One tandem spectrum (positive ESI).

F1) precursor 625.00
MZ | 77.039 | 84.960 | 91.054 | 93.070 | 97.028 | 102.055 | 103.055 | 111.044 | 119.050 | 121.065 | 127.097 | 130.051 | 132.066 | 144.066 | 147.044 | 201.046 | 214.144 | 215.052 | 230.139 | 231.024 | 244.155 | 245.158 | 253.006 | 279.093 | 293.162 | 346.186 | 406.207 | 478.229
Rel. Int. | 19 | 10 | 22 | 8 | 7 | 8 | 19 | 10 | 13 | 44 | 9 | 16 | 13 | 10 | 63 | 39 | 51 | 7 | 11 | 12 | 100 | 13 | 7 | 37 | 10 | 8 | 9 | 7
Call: Reads as inorganic or metal-containing ion. This scan alone may not settle the call. Estimated probability 0.78. It comes off at 0.6 min.

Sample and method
Source given for the study: cover crops
This injection: method: UPLC T3 column, positive mode, Q-TOF DIA; setting: hydroponic; material: root exudate
Data set: CoverCrop RootExudates LCMS/MS DIA
Accession: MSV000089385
